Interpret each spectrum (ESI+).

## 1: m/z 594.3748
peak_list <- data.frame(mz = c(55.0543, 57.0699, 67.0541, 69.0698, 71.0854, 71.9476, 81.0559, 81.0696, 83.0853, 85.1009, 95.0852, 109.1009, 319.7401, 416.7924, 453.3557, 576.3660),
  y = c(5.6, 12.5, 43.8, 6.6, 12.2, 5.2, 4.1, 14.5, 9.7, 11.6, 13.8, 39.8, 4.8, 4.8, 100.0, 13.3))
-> Precursor loses C2H8NO4P to 453.3557. Fragments: 576.3660 C29H55NO8P+, 453.3557 C27H49O5+, 109.1009 C8H13+, 95.0852 C7H11+, 81.0696 C6H9+, 67.0541 C5H7+. Tentatively the lipid PE 24:1;O (C29H56NO9P, [M+H]+). Confidence 0.53. Elutes at 8.0 min.

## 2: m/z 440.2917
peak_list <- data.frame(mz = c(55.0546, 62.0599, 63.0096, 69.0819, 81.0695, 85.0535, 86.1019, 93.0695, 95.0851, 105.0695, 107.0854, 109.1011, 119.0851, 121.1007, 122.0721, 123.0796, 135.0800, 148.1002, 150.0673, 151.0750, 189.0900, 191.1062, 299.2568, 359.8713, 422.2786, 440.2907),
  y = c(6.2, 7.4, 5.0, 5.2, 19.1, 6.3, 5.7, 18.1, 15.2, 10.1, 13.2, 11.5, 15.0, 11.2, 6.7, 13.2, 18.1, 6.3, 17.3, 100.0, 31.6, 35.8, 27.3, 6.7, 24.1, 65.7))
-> Candidate ion formulas, none certain: C24H43NO4P+ (score 0.66, explains 91%); C26H38N3O3+ (score 0.32, explains 94%). If right, neutral C24H42NO4P, [M+H]+. Under C24H43NO4P+: peaks explained: 135.0800 C9H11O+, 119.0851 C9H11+, 107.0854 C8H11+, 95.0851 C7H11+, 93.0695 C7H9+, 81.0695 C6H9+. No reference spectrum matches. Elutes at 8.1 min.

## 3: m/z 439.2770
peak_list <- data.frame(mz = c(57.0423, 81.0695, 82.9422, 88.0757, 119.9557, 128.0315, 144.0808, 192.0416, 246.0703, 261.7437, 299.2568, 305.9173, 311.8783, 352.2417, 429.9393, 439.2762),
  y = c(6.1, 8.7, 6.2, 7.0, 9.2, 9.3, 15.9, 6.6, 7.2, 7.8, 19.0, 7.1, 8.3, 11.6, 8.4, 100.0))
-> The ion is C21H40N2NaO6+. This ion alone may not settle the call. Elutes at 7.3 min.

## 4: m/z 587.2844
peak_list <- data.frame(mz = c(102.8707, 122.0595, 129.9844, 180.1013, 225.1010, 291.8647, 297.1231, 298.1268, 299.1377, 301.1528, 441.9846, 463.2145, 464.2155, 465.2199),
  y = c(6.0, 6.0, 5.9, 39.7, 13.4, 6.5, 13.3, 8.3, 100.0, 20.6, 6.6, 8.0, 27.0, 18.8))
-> Likely formula C33H38N4O6 ([M+H]+, ion C33H39N4O6+). Likely class: Tetrapyrroles and derivatives. Confidence 0.80. Elutes at 7.2 min.
Structure candidates for C33H38N4O6 [M+H]+, most likely first: C=CC1=C(C)C(=Cc2[nH]c(Cc3[nH]c(CC4NC(=O)C(C)=C4C=C)c(C)c3CCC(=O)O)c(CCC(=O)O)c2C)NC1=O: 46%; C=CC1=C(C)C(=Cc2[nH]c(Cc3[nH]c(CC4NC(=O)C(C)=C4C=C)c(C)c3CCOC=O)c(CCC(=O)O)c2C)NC1=O: 4%; C=CC1=C(C)C(Cc2[nH]c(C3CC(=O)c4c3[nH]c(Cc3[nH]c(C=O)c(C)c3CCO)c4C)c(CCC(=O)O)c2C)NC1=O: 3%; none of these: 47%

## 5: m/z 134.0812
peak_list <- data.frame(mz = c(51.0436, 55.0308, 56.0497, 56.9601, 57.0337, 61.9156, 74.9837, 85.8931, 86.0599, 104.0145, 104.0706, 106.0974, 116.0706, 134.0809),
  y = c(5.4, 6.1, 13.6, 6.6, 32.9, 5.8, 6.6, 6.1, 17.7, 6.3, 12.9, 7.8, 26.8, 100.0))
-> Precursor loses H2O to 116.0706, CH2O to 104.0706. Likely formula C5H11NO3 ([M+H]+, ion C5H12NO3+). Confidence 0.81. Elutes at 9.0 min.
Structure candidates for C5H11NO3 [M+H]+, most likely first: [4-(hydroxymethyl)-1,3-oxazolidin-4-yl]methanol, OCC1(CO)COCN1: 7%; 6-amino-1,3-dioxepan-5-ol, NC1COCOCC1O: 4%; none of these: 89%

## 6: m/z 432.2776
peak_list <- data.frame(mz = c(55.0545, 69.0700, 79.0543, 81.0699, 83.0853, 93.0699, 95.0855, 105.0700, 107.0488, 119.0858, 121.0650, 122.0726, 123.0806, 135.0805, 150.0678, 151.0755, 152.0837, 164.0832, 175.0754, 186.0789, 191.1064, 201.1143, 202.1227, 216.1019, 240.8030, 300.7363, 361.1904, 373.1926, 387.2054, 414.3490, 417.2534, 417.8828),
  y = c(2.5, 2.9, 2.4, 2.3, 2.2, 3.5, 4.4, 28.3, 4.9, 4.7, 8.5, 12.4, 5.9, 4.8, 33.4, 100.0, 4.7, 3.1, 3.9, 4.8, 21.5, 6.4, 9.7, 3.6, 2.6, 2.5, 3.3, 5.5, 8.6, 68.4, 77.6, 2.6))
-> Small ions: 151.0755 C9H11O2+, 123.0806 C8H11O+, 121.0650 C8H9O+, 105.0700 C8H9+. Formula: undetermined. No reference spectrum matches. Elutes at 9.0 min.

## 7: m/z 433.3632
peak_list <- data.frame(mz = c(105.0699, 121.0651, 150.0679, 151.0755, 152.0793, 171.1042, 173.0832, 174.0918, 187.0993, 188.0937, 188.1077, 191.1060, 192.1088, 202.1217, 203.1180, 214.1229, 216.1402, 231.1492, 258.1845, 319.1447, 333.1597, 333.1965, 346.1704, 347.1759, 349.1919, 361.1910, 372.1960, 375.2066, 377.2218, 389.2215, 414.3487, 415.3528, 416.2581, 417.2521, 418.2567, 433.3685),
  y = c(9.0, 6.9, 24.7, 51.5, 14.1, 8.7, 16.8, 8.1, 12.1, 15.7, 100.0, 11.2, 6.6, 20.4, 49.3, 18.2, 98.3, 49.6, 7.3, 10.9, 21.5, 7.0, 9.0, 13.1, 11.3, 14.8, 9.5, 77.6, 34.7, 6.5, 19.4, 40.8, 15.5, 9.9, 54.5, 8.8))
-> Precursor loses H2O to 415.3528. Small ions: 151.0755 C9H11O2+, 121.0651 C8H9O+, 105.0699 C8H9+. Formula: undetermined. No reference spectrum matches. Elutes at 9.0 min.

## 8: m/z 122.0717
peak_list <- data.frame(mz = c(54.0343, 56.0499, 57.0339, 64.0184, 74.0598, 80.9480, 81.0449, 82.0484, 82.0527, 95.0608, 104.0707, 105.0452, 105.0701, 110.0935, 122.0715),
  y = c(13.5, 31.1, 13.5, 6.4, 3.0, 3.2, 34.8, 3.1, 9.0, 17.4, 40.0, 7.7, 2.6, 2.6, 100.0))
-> Precursor loses NH3 to 105.0452, HCN to 95.0608. Small ions: 95.0608 C5H7N2+, 81.0449 C4H5N2+, 64.0184 C4H2N+, 57.0339 C3H5O+, 54.0343 C3H4N+. Formula: undetermined. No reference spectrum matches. Elutes at 10.0 min.

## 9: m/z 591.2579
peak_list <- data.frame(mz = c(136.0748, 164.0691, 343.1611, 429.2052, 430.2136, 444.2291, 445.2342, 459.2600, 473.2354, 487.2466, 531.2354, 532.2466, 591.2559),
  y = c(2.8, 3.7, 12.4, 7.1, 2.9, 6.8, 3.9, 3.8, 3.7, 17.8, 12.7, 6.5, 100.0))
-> Precursor loses C2H4O2 to 531.2354, C6H10O5 to 429.2052. Best ion formula, uncertain: C32H40NaO9+. A better scan would help confirm this. Confidence 0.67. Elutes at 8.5 min.

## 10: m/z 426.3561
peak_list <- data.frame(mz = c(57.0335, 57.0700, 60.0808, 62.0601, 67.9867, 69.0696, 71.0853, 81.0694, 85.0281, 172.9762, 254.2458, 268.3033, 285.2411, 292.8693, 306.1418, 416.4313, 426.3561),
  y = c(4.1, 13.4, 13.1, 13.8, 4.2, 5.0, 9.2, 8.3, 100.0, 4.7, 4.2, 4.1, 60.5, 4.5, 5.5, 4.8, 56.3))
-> Fragments: 285.2411 C17H33O3+, 85.0281 C4H5O2+, 62.0601 C2H8NO+. The ion is C25H48NO4+. Confidence 0.98. Elutes at 7.0 min.

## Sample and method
Source: Mus musculus
Mass spectrometer: Q Exactive
Study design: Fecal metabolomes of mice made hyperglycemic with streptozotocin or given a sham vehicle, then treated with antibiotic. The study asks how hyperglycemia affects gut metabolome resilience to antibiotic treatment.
Material: feces
Strain: C57BL/6J
Method: Q Exactive
Title: Hyperglycemic Gut Antibiotic Resilience
